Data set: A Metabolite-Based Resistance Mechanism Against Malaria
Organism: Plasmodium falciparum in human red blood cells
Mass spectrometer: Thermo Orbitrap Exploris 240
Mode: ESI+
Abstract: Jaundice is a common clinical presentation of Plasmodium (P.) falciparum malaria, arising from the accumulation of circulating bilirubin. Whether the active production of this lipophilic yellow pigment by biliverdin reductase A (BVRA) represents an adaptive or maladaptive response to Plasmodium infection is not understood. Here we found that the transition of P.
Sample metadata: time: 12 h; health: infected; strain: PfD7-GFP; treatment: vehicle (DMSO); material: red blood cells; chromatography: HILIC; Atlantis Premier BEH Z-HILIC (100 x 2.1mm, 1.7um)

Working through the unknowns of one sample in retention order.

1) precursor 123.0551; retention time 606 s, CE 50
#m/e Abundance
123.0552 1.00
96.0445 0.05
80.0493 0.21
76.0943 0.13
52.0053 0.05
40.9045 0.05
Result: [M+H]+ of C6H6N2O; a weak lead is Isonicotinamide, NC(=O)c1ccncc1 or something close to it.
Structure candidates for C6H6N2O [M+H]+, most likely first: Nicotinamide, NC(=O)c1cccnc1 30%; Isonicotinamide, NC(=O)c1ccncc1 30%; 4H-pyrrolo[1,2-e][1,2,5]oxadiazine, C1=NOc2cccn2C1 4%; none of these 36%
Annotated peaks: m/z 52.0053 C2N2+•; m/z 80.0493 C5H6N+ (HNCO lost); m/z 96.0445 C5H6NO+ (HCN lost); m/z 123.0552 C6H7N2O+ precursor

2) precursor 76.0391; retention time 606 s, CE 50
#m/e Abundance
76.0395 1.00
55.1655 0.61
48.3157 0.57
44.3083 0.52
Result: Tentative composition C2H6NO2+. This scan alone may not settle the call. Much of the strong signal is not assigned to this ion.

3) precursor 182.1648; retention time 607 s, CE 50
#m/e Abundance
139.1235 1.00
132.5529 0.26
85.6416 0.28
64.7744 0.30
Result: The ion is C10H20N3+. This scan alone may not settle the call.
Annotated peaks: m/z 139.1235 C8H15N2+ (C2H5N lost)

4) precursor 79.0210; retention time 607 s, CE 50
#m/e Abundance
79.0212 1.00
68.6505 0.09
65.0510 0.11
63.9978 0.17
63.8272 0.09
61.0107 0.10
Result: [M+H]+ of C2H6OS; best candidate, uncertain: Dimethyl sulfoxide, C[S+](C)[O-].

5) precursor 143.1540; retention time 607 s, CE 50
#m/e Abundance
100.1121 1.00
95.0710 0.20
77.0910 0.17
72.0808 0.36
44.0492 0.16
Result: C8H19N2+; most likely C8H18N2 as [M+H]+. No structure assigned.
Annotated peaks: m/z 44.0492 C2H6N+ (C6H13N lost); m/z 72.0808 C4H10N+ (C4H9N lost); m/z 100.1121 C6H14N+ (C2H5N lost)

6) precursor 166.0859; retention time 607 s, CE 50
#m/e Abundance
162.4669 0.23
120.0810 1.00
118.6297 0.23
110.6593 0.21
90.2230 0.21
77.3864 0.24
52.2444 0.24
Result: The ion is C9H12NO2+. This scan alone may not settle the call. Much of the strong signal is not assigned to this ion.

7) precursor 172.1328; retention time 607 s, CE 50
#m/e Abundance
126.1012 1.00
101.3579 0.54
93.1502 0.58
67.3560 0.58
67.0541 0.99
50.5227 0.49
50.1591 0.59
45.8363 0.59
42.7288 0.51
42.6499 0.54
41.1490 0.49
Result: The ion is C9H18NO2+. This scan alone may not settle the call. Much of the strong signal is not assigned to this ion.

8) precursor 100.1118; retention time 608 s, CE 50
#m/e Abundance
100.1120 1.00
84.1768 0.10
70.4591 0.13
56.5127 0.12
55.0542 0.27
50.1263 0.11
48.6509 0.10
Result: The ion is C6H14N+. This scan alone may not settle the call.

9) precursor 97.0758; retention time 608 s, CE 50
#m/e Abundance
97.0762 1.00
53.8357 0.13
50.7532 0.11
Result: The ion is C5H9N2+. This scan alone may not settle the call.

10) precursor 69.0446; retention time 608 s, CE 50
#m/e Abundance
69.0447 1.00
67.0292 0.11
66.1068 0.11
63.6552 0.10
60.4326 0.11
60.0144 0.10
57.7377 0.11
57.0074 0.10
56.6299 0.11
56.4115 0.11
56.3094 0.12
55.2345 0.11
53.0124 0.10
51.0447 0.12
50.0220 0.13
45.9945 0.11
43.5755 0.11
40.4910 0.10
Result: The ion is C3H5N2+. This ion alone may not settle the call. Much of the strong signal is not assigned to this ion.

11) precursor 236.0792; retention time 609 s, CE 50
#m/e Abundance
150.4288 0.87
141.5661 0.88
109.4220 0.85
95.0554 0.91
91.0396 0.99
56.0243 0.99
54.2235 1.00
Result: The ion is C9H15KN3O2+. This ion alone may not settle the call. Much of the strong signal is not assigned to this ion.

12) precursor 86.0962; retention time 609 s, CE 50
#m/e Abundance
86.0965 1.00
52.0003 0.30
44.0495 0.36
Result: The ion is C5H12N+. This scan alone may not settle the call.
Annotated peaks: m/z 44.0495 C2H6N+ (C3H6 lost); m/z 86.0965 C5H12N+ precursor

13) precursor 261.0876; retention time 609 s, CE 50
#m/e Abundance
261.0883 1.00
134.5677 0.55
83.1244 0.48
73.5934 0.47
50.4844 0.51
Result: The ion is C8H18N2NaO4S+. This ion alone may not settle the call. Much of the strong signal is not assigned to this ion.

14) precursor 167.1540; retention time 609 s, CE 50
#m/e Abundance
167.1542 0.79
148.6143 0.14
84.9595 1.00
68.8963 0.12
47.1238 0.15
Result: Reads as inorganic or metal-containing ion. This scan alone may not settle the call. The spectrum may be mixed.

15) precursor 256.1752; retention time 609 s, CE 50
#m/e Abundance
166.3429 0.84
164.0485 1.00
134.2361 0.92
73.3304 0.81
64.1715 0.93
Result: Tentative composition C10H26NO6+. This ion alone may not settle the call. Much of the strong signal is not assigned to this ion.

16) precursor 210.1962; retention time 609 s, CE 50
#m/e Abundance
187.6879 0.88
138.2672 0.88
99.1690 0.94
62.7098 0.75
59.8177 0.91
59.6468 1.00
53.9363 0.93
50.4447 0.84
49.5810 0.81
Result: Tentative composition C12H24N3+. This scan alone may not settle the call. Much of the strong signal is not assigned to this ion.

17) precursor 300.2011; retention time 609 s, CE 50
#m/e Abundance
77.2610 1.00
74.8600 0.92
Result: Tentative composition C12H30NO7+. This ion alone may not settle the call. Much of the strong signal is not assigned to this ion.

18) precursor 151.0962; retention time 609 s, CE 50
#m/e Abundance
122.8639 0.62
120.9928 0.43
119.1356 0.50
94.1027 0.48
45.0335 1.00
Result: C6H15O4+; most likely C6H14O4 as [M+H]+. No structure assigned. Much of the strong signal is not assigned to this ion.

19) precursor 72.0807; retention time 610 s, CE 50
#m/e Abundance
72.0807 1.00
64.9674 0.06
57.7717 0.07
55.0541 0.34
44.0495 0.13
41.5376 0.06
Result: C4H10N+; most likely C4H9N as [M+H]+. No structure assigned.
Structure candidates for C4H9N [M+H]+, most likely first: Pyrrolidine, C1CCNC1 18%; none of these 82%
Annotated peaks: m/z 44.0495 C2H6N+ (C2H4 lost); m/z 55.0541 C4H7+ (NH3 lost); m/z 72.0807 C4H10N+ precursor

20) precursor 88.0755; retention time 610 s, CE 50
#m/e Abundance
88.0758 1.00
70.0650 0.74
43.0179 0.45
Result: C4H10NO+; most likely C4H9NO as [M+H]+. No structure assigned.
Structure candidates for C4H9NO [M+H]+, most likely first: Dimethylacetamide, CC(=O)N(C)C 12%; 3-aminobutan-2-one, CC(=O)C(C)N 7%; pyrrolidin-3-ol, OC1CCNC1 4%; 2-(1-Aziridinyl)ethanol, OCCN1CC1 3%; none of these 74%
Annotated peaks: m/z 43.0179 C2H3O+ (C2H7N lost); m/z 70.0650 C4H8N+ (H2O lost); m/z 88.0758 C4H10NO+ precursor

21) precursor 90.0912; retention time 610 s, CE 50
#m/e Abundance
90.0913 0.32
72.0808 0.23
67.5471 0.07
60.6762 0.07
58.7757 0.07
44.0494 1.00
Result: C4H12NO+; most likely C4H11NO as [M+H]+. No structure assigned. Likely class: Organonitrogen compounds. The spectrum may be mixed.
Structure candidates for C4H11NO [M+H]+, most likely first: Dimethylethanolamine, CN(C)CCO 40%; 2-(ethylamino)ethanol, CCNCCO 12%; 3-(methylamino)propan-1-ol, CNCCCO 4%; none of these 44%
Annotated peaks: m/z 44.0494 C2H6N+ (C2H6O lost); m/z 72.0808 C4H10N+ (H2O lost); m/z 90.0913 C4H12NO+ precursor

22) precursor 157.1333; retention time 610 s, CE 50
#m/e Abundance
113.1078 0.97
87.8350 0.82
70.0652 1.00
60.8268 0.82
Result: C8H17N2O+; most likely C8H16N2O as [M+H]+. No structure assigned.
Annotated peaks: m/z 70.0652 C4H8N+ (C4H9NO lost); m/z 113.1078 C6H13N2+ (C2H4O lost)

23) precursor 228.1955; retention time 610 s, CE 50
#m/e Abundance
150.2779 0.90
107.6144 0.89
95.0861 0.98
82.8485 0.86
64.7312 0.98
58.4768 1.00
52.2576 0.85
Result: The ion is C13H26NO2+. This scan alone may not settle the call. Much of the strong signal is not assigned to this ion.

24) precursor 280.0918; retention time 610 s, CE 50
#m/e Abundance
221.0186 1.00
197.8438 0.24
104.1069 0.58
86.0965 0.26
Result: [M+Na]+ of C8H20NO6P; best candidate, uncertain: Glycero-3-phosphocholine, C[N+](C)(C)CCOP(=O)([O-])OCC(O)CO.
Structure candidates for C8H20NO6P [M+Na]+, most likely first: Glycero-3-phosphocholine, C[N+](C)(C)CCOP(=O)([O-])OCC(O)CO 51%; beta-glycerylphosphocholine, C[N+](C)(C)CCOP(=O)([O-])OC(CO)CO 5%; none of these 44%
Annotated peaks: m/z 86.0965 C5H12N+; m/z 104.1069 C5H14NO+; m/z 221.0186 C5H11NaO6P+ (C3H9N lost)

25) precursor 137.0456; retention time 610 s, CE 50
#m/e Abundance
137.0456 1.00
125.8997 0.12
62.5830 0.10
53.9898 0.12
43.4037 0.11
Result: The ion is C5H5N4O+. This scan alone may not settle the call.
